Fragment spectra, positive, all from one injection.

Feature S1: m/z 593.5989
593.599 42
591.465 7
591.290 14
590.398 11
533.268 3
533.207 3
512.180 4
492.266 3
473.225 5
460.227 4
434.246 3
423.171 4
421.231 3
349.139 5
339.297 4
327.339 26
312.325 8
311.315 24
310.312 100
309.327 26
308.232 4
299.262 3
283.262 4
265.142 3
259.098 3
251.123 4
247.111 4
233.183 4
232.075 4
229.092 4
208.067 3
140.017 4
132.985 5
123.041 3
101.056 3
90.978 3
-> Ion formula probably C38H77N2O2+. RT 12.3 min.

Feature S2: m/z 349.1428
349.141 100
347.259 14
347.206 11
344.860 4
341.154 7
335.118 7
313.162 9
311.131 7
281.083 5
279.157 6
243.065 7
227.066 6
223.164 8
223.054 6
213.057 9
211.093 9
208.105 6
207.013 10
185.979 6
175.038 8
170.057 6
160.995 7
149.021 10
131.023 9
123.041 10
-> Ion formula probably C20H22NaO4+. Another ion of the same compound would help confirm this. RT 12.3 min.

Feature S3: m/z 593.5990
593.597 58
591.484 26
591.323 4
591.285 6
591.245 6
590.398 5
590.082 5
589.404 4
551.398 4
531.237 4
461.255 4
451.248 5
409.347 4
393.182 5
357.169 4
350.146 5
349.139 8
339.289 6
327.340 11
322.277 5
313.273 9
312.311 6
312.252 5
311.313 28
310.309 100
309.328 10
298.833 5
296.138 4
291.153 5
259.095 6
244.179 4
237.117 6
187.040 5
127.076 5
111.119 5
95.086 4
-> Tentatively CCCCCCCCCCCCCCCCCC(=O)NCCNC(=O)CCCCCCCCCCCCCCCCC or a related isomer (C38H76N2O2, [M+H]+). Class: Fatty Acyls. Estimated probability 0.68. RT 12.4 min.
Ranked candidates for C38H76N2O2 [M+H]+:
- CCCCCCCCCCCCCCCCCC(=O)NCCNC(=O)CCCCCCCCCCCCCCCCC 0.68
- something else 0.32
Fragment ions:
- 593.597 precursor
- 310.309 C20H40NO+
- 309.328 C20H41N2+
- 95.086 C7H11+

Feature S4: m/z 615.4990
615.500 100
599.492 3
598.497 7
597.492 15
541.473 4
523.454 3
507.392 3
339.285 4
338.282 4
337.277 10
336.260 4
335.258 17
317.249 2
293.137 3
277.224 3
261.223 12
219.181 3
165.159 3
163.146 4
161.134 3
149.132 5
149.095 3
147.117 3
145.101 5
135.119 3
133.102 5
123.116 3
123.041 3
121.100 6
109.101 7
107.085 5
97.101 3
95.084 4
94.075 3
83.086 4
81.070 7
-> Ion C39H67O5+, likely [M+H]+ of C39H66O5; structure open. RT 12.4 min.

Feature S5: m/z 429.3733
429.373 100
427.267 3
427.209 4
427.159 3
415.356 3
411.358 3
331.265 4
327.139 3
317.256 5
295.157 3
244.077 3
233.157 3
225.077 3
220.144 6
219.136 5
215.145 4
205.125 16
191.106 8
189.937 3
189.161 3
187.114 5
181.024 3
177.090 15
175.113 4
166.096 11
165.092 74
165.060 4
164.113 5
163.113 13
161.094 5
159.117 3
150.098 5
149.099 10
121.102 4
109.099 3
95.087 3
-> The ion is C29H49O2+. Class: Prenol lipids. A better scan would help confirm this. Estimated probability 0.97. RT 12.4 min.
Ranked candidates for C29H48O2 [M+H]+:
- Cc1c(C)c2c(c(C)c1O)C=CC(C)(CCCC(C)CCCC(C)CCCC(C)C)O2 0.24
- C=C(C)C(CCC(C)CCCC(C)C)CCC1(C)CCc2c(C)c(O)c(C)c(C)c2O1 0.04
- something else 0.72
Fragment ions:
- 429.373 precursor
- 177.090 C11H13O2+
- 175.113 C12H15O+
- 165.092 C10H13O2+
- 159.117 C12H15+
- 121.102 C9H13+

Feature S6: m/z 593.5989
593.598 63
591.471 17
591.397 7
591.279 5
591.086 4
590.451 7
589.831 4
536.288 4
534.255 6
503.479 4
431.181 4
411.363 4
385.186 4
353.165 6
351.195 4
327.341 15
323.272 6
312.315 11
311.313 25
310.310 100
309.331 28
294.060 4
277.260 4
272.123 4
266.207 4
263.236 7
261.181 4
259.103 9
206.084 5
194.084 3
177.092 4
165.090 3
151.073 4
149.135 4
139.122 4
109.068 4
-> Tentatively CCCCCCCCCCCCCCCCCC(=O)NCCNC(=O)CCCCCCCCCCCCCCCCC or a related isomer (C38H76N2O2, [M+H]+). Class: Fatty Acyls. Estimated probability 0.68. RT 12.4 min.
Ranked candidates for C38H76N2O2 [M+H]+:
- CCCCCCCCCCCCCCCCCC(=O)NCCNC(=O)CCCCCCCCCCCCCCCCC 0.68
- something else 0.32
Fragment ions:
- 593.598 precursor
- 310.310 C20H40NO+
- 139.122 C8H15N2+

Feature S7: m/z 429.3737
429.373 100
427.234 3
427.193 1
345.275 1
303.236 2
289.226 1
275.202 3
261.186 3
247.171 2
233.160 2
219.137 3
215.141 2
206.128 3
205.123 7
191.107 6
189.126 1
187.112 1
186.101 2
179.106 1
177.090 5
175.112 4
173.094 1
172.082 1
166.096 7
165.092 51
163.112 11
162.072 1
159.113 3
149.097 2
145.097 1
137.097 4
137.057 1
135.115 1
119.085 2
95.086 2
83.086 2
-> The ion is C29H49O2+. Class: Prenol lipids. A better scan would help confirm this. Estimated probability 0.94. RT 12.4 min.
Ranked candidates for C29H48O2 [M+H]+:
- C=C(C)CCCC(C)CCCC(C)CCCC1(C)CCc2c(C)c(O)c(C)c(C)c2O1 0.30
- C=C(C)C(CCC(C)CCCC(C)C)CCC1(C)CCc2c(C)c(O)c(C)c(C)c2O1 0.03
- something else 0.67
Fragment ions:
- 429.373 precursor
- 219.137 C14H19O2+
- 205.123 C13H17O2+
- 191.107 C12H15O2+
- 175.112 C12H15O+
- 165.092 C10H13O2+
- 163.112 C11H15O+
- 149.097 C10H13O+
- 137.097 C9H13O+
- 119.085 C9H11+
- 95.086 C7H11+

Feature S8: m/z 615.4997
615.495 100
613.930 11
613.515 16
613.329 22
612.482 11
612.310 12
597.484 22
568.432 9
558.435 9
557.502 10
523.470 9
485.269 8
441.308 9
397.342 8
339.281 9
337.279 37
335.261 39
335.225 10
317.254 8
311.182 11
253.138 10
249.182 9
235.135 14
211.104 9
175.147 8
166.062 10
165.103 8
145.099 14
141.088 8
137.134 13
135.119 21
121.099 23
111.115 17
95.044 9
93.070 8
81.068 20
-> The ion is C39H67O5+. A better scan would help confirm this. RT 12.4 min.

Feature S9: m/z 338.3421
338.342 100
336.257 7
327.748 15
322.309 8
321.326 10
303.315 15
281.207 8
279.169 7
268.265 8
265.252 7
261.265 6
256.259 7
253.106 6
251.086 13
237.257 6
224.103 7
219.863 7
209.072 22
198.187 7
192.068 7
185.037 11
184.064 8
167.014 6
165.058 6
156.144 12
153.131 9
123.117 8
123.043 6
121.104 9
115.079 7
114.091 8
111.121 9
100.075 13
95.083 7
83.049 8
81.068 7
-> Ion formula probably C22H44NO+. A better scan would help confirm this. RT 12.4 min.

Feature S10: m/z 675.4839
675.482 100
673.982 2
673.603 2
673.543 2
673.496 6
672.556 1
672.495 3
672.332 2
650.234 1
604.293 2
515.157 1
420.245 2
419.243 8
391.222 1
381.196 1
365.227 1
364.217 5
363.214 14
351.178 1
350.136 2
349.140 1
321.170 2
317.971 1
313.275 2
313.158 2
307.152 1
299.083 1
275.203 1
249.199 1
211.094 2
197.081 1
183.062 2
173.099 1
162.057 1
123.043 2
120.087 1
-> Ion formula probably C38H68NaO8+. A better scan would help confirm this. RT 12.4 min.

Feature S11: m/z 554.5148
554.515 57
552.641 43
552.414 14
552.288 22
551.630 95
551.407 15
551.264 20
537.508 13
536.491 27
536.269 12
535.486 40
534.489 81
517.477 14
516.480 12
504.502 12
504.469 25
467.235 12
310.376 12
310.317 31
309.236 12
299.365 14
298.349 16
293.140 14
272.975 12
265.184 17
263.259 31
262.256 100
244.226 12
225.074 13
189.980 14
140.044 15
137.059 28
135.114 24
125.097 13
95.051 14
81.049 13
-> Ion formula probably C34H68NO4+. Much of the strong signal is not assigned to this ion. RT 12.4 min.

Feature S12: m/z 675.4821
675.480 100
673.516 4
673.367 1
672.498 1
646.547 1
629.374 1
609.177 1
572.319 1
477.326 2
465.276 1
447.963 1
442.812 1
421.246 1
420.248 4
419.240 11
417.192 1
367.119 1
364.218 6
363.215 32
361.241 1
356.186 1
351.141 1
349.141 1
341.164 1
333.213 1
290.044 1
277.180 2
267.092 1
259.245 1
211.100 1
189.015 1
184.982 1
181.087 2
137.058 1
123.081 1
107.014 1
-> Ion C38H68NaO8+, likely [M+Na]+ of C38H68O8; structure open. Estimated probability 0.85. RT 12.4 min.
Fragment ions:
- 675.480 precursor
- 420.248 C22H37NaO6+•
- 419.240 C22H36NaO6+
- 363.215 C19H32NaO5+
- 277.180 C17H25O3+
- 181.087 C10H13O3+

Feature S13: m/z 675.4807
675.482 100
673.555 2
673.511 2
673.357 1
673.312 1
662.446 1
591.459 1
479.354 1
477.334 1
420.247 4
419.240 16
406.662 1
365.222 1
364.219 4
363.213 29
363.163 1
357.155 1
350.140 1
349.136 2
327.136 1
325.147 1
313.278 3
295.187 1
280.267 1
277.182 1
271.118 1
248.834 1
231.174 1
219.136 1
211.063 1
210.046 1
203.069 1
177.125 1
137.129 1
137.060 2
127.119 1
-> Ion C38H68NaO8+, likely [M+Na]+ of C38H68O8; structure open. Estimated probability 0.86. RT 12.5 min.
Fragment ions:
- 675.482 precursor
- 420.247 C22H37NaO6+•
- 419.240 C22H36NaO6+
- 363.213 C19H32NaO5+
- 137.060 C8H9O2+

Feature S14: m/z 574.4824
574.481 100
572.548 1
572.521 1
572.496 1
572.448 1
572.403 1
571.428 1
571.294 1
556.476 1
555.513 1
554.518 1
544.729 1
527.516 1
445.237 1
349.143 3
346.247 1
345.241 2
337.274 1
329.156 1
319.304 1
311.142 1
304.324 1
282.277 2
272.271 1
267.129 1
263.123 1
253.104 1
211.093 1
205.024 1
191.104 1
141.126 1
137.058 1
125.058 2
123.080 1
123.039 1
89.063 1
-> Ion formula probably C36H64NO4+. A better scan would help confirm this. RT 12.5 min.

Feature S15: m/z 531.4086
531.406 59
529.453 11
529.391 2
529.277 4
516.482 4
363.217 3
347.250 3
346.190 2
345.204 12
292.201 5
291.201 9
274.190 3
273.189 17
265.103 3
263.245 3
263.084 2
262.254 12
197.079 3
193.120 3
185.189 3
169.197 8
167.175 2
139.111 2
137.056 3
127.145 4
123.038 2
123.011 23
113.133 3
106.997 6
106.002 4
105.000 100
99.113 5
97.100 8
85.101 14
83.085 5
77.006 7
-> Tentatively CCCCCCCCCCCCOC(=O)CCSCCC(=O)OCCCCCCC(O)CCCCC or a related isomer (C30H58O5S, [M+H]+). A better scan would help confirm this. Estimated probability 0.69. RT 12.5 min.
Ranked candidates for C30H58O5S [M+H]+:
- Didodecyl 3,3'-sulphinylbispropionate, CCCCCCCCCCCCOC(=O)CC[S+]([O-])CCC(=O)OCCCCCCCCCCCC 0.19
- CCCCCCCCCCCCOC(=O)CCSCCC(=O)OCCCCCCC(O)CCCCC 0.10
- something else 0.71
Fragment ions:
- 531.406 precursor
- 273.189 C15H29O2S+
- 123.011 C3H7O3S+
- 106.997 C2H3O5+
- 105.000 C3H5O2S+
- 97.100 C7H13+
- 85.101 C6H13+
- 83.085 C6H11+
- 77.006 C2H5OS+

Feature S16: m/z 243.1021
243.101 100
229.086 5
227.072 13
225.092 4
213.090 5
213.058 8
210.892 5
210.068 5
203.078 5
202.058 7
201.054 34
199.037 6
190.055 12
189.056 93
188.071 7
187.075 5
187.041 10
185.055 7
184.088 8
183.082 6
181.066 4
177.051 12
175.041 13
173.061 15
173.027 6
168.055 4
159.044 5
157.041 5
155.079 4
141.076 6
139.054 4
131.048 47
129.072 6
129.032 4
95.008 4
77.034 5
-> The ion is C15H15O3+. A better scan would help confirm this. RT 12.5 min.

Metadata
Species: Citrus sinensis
MS platform: maXis 4G
Study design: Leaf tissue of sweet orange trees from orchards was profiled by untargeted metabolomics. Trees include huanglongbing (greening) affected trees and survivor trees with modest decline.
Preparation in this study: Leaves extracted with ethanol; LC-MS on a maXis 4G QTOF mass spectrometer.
Extract: ethanol
Method: maXis 4G LC-MS
Material: leaf
Title: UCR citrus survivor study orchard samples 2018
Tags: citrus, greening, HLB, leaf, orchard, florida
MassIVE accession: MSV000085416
